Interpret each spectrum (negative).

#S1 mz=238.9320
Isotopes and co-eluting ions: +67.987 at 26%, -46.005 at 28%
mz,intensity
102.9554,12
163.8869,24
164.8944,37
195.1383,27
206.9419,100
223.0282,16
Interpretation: Likely inorganic or metal-containing ion. It comes off at 2289 s. CE 21.5.

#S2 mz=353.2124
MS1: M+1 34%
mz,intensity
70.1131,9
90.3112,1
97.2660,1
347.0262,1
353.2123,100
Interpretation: Best ion formula, uncertain: C23H29O3-. This scan alone may not settle the call. It comes off at 2289 s. CE 21.5.

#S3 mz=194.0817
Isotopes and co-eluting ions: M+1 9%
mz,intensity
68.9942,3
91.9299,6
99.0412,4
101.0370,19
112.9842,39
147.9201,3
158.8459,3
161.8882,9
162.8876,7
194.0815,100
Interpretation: Likely inorganic or metal-containing ion. This scan alone may not settle the call. It comes off at 2291 s. CE 21.5.

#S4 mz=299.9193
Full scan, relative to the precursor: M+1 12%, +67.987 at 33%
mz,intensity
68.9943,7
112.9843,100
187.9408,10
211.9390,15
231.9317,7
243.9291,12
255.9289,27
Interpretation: Likely inorganic or metal-containing ion. It comes off at 2291 s. CE 21.5.

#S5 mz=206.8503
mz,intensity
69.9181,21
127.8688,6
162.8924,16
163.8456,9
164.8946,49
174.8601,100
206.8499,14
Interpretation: Likely inorganic or metal-containing ion. The spectrum may be mixed. It comes off at 2291 s. CE 21.5.

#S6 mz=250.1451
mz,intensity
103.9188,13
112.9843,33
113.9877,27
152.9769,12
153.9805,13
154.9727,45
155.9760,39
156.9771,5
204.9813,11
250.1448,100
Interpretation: Likely inorganic or metal-containing ion. The spectrum may be mixed. It comes off at 2291 s. CE 21.5.

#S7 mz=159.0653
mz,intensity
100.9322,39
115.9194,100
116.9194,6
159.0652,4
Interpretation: Likely inorganic or metal-containing ion. The spectrum may be mixed. It comes off at 2292 s. CE 21.5.

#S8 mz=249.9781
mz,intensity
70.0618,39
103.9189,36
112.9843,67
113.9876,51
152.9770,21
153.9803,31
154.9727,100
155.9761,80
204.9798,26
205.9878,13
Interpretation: Likely inorganic or metal-containing ion. The spectrum may be mixed. It comes off at 2292 s. CE 21.5.

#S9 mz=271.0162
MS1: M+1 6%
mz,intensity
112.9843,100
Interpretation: Likely inorganic or metal-containing ion. It comes off at 2294 s. CE 21.5.

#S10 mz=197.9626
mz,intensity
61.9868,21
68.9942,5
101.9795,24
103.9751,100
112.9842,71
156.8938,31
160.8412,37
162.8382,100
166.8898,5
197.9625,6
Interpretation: Likely inorganic or metal-containing ion. The spectrum may be mixed. It comes off at 2294 s. CE 21.5.

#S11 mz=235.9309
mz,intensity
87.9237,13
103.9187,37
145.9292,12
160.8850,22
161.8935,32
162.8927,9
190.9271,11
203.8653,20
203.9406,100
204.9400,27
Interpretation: Likely inorganic or metal-containing ion. The spectrum may be mixed. It comes off at 2295 s. CE 21.5.

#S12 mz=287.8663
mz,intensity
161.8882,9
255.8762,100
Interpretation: Likely inorganic or metal-containing ion. This scan alone may not settle the call. It comes off at 2296 s. CE 21.5.

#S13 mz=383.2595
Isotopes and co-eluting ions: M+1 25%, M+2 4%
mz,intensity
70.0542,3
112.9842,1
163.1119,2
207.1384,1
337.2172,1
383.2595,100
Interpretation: Ion C25H35O3-, likely [M-H]- of C25H36O3; structure open. Likely class: Benzene and substituted derivatives. It comes off at 2297 s. CE 21.5.
Chance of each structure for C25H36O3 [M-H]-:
- CCOCc1cc(C(C)(C)C)cc(Cc2cc(C(C)(C)C)cc(C)c2O)c1O (in silico) 0.04
- CCOC(c1cc(C)cc(C(C)(C)C)c1O)c1cc(C)cc(C(C)(C)C)c1O 0.03
- CCOCc1cc(Cc2cc(C)cc(C(C)(C)C)c2O)c(O)c(C(C)(C)C)c1 (in silico) 0.03
- none of these 0.90
Peaks:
- m/z 383.2595 C25H35O3- (precursor)
- m/z 337.2172 C23H29O2- loss of C2H6O
- m/z 207.1384 C13H19O2-
- m/z 163.1119 C11H15O-

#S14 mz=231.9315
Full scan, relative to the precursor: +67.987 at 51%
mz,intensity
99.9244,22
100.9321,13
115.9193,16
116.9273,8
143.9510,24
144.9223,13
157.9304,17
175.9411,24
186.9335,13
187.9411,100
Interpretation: Likely inorganic or metal-containing ion. It comes off at 2297 s. CE 21.5.

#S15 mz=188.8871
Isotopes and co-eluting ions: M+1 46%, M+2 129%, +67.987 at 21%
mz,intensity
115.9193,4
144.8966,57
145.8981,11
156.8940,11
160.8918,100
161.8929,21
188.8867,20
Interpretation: Likely inorganic or metal-containing ion. It comes off at 2298 s. CE 21.5.

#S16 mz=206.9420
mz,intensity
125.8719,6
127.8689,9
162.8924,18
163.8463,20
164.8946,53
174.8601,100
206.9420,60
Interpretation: Likely inorganic or metal-containing ion. The spectrum may be mixed. It comes off at 2298 s. CE 21.5.

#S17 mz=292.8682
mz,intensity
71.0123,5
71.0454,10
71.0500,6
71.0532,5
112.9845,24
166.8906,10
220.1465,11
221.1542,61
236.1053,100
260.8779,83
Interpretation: Likely inorganic or metal-containing ion. This scan alone may not settle the call. The spectrum may be mixed. It comes off at 2298 s. CE 21.5.

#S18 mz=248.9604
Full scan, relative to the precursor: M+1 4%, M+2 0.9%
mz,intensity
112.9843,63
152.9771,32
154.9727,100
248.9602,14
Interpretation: Likely inorganic or metal-containing ion. It comes off at 2299 s. CE 21.5.

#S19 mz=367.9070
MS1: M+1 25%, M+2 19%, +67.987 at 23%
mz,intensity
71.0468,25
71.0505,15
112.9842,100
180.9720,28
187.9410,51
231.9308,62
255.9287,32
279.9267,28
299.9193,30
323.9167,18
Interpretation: Likely inorganic or metal-containing ion. It comes off at 2300 s. CE 21.5.

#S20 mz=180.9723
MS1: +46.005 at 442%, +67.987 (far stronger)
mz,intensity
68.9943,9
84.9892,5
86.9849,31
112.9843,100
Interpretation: Likely inorganic or metal-containing ion. It comes off at 2300 s. CE 21.5.

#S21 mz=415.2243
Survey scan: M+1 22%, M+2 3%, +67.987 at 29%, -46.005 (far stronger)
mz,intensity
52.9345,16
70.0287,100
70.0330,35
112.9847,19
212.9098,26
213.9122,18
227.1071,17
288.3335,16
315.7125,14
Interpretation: Best ion formula, uncertain: C23H31N2O5-. Another ion of the same compound would help confirm this. Some main peaks are unassigned, so the spectrum may be mixed. It comes off at 2300 s. CE 21.5.

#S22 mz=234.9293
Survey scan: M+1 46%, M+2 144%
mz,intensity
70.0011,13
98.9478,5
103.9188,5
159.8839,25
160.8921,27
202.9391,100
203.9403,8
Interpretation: Likely inorganic or metal-containing ion. It comes off at 2300 s. CE 21.5.

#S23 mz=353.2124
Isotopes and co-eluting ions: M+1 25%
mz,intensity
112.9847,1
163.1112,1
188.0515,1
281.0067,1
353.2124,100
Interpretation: Best ion formula, uncertain: C23H29O3-. This scan alone may not settle the call. It comes off at 2301 s. CE 21.5.

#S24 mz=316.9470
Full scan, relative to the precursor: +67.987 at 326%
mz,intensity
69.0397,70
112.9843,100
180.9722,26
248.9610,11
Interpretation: Likely salt cluster ion: C5HO6F6Na2-. It comes off at 2301 s. CE 21.5.

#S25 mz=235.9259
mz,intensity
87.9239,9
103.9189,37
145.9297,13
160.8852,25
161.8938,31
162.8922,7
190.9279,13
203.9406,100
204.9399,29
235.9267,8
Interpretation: Likely inorganic or metal-containing ion. It comes off at 2302 s. CE 21.5.

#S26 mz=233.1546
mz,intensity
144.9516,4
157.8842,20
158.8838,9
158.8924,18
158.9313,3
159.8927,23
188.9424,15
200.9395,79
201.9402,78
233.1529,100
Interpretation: Likely inorganic or metal-containing ion. The spectrum may be mixed. It comes off at 2302 s. CE 21.5.

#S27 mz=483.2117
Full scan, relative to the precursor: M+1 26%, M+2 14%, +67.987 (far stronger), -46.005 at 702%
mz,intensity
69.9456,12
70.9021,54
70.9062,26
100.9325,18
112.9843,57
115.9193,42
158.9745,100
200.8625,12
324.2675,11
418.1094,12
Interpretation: Best ion formula, uncertain: C24H30F3N2O5-. Another ion of the same compound would help confirm this. It comes off at 2303 s. CE 21.5.

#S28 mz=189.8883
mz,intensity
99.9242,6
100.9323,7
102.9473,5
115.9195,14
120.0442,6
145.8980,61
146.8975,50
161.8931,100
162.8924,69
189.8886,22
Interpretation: Likely inorganic or metal-containing ion. It comes off at 2303 s. CE 21.5.

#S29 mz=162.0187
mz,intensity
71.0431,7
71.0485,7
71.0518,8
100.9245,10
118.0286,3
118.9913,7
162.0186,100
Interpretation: Likely inorganic or metal-containing ion. The spectrum may be mixed. It comes off at 2303 s. CE 21.5.

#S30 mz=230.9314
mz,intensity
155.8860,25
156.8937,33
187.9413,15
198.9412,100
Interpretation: Likely inorganic or metal-containing ion. It comes off at 2304 s. CE 21.5.

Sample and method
Species: Solanum lycopersicum
MS platform: Thermo Q Exactive Plus Orbitrap
Preparation in this study: Roots ground in liquid nitrogen, extracted with isopropanol/chloroform/water plus EquiSPLASH standard; C30 reversed-phase UHPLC, Q Exactive Plus, data-dependent MS/MS, positive and negative mode.
Sample metadata: treatment: control (no waterlogging); material: roots; extract: isopropanol/chloroform/methanol lipid extraction; strain: Moneymaker; method: C30 reversed phase, negative mode
Data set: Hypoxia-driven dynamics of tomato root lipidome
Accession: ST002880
